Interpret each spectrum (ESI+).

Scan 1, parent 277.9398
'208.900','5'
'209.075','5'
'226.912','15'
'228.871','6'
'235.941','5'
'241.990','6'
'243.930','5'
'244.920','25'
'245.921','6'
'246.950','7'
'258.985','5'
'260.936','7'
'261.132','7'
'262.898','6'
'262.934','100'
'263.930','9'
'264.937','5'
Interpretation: Reads as inorganic or metal-containing ion. Observed at 3.0 min.

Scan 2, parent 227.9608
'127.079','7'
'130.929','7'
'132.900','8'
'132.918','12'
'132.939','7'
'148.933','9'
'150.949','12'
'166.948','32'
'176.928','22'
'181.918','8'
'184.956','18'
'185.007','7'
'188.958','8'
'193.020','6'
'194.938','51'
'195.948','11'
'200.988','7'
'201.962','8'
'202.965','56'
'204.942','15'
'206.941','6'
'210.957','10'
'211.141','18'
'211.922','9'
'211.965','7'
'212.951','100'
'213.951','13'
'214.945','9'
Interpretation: Reads as inorganic or metal-containing ion. This scan alone may not settle the call. Observed at 3.8 min.

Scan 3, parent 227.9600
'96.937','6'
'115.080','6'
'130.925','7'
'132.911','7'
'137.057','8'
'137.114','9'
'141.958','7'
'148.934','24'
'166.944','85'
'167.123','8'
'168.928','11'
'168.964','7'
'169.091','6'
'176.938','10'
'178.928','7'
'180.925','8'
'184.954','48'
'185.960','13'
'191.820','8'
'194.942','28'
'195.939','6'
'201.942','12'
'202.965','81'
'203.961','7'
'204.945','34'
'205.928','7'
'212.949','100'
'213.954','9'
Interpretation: Reads as inorganic or metal-containing ion. Observed at 7.7 min.

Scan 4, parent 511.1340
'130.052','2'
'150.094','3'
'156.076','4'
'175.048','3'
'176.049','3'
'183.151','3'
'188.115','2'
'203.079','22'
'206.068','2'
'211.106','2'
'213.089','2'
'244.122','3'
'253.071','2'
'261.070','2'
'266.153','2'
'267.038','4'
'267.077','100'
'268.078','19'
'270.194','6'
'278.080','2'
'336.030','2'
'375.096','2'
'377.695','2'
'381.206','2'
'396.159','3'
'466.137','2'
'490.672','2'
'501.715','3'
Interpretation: Unassigned. Observed at 7.9 min.

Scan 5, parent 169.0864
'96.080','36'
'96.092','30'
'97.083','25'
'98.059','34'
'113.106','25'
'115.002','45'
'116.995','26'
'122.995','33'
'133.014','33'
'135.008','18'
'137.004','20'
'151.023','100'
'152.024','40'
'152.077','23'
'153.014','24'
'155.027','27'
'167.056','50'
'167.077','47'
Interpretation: Unassigned. Observed at 7.9 min.

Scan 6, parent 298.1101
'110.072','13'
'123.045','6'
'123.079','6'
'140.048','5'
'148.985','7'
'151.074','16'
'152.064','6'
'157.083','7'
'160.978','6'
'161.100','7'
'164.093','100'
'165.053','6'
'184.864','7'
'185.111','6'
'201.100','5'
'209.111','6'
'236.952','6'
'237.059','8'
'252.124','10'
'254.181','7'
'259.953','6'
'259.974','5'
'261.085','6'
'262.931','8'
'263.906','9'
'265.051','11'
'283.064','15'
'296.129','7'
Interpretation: Formula candidates: C14H20NO4S+ (52% of fragment height). Observed at 8.0 min.

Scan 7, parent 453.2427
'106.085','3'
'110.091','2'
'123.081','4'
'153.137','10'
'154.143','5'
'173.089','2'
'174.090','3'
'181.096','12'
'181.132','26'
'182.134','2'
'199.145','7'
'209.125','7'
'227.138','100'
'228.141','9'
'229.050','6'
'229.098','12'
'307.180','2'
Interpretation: Formula candidates: C23H37N2O5S+ (83% of fragment height). Observed at 8.4 min.

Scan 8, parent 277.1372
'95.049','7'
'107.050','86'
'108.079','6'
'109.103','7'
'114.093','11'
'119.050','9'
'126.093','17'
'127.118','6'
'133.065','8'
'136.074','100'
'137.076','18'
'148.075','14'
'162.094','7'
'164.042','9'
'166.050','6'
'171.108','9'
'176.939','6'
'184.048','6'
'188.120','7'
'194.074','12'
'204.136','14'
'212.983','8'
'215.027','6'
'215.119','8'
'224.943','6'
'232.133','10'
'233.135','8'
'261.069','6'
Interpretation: Formula candidates: C15H21N2OS+ (86% of fragment height). Top candidate: [M+H]+ of C15H20N2OS. Assuming C15H21N2OS+: fragments: 136.074 C8H10NO+, 107.050 C7H7O+. Observed at 8.6 min.

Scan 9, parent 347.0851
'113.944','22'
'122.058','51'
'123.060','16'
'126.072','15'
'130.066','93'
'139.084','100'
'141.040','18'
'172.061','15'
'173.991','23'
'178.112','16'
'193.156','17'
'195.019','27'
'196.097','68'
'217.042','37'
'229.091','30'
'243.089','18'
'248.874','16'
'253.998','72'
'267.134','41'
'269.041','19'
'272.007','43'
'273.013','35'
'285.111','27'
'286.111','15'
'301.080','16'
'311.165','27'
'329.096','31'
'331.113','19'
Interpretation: Neutral losses: CH2O2 to 301.080, C6H6 to 269.041. Observed at 8.9 min.

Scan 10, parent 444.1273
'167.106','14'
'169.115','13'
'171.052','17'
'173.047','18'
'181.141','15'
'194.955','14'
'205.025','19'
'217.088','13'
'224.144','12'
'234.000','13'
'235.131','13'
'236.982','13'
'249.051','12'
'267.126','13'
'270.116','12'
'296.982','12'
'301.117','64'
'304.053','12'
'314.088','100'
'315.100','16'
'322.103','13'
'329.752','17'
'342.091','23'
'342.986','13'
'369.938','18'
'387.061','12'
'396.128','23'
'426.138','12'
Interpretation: Formula candidates: C15H27NO12P+ (82% of fragment height). Observed at 9.2 min.

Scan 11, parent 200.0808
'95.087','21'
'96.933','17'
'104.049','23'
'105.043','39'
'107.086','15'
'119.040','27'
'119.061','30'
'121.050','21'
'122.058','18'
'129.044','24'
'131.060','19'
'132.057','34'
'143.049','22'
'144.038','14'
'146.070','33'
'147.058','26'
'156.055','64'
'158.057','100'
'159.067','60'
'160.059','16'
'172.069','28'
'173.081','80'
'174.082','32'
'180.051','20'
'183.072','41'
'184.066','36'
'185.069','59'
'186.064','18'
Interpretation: By mass alone: 107.086 C8H11+, 95.087 C7H11+. Observed at 9.8 min.

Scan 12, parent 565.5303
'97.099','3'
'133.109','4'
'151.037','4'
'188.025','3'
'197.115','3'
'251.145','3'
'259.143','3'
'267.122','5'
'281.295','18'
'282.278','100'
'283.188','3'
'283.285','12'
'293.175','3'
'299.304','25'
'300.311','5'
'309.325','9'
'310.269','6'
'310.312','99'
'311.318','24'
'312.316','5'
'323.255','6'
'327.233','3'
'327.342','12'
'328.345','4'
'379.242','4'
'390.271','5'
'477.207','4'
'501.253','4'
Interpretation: Formula candidates: C35H69N2O3+ (83% of fragment height). Observed at 11.3 min.

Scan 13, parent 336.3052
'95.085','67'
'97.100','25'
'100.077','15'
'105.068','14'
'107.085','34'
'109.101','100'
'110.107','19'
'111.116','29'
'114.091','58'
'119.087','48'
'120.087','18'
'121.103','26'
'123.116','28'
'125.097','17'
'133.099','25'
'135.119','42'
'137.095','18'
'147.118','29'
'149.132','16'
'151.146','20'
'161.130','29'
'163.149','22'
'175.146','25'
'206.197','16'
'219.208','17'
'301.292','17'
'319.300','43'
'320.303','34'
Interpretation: By mass alone: 163.149 C12H19+, 135.119 C10H15+, 111.116 C8H15+, 97.100 C7H13+. Observed at 12.0 min.

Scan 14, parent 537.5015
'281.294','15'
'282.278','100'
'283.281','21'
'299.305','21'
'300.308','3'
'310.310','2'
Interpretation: Formula candidates: C33H65N2O3+ (67% of fragment height). Observed at 12.1 min.

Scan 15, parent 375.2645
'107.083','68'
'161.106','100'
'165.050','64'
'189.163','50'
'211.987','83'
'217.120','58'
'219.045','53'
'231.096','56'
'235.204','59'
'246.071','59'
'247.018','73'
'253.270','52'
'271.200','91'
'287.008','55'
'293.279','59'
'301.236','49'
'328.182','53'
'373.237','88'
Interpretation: Fragment formulas: 271.200 C14H27N2O3+, 161.106 C10H13N2+, 107.083 C3H11N2O2+. Ion formula probably C22H35N2O3+. Observed at 12.4 min.

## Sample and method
Study organism: Colostethus panamansis
Mass spectrometer: maXis
This injection: extract: ethyl acetate; setting: ventral skin; medium: R2A broth
Study: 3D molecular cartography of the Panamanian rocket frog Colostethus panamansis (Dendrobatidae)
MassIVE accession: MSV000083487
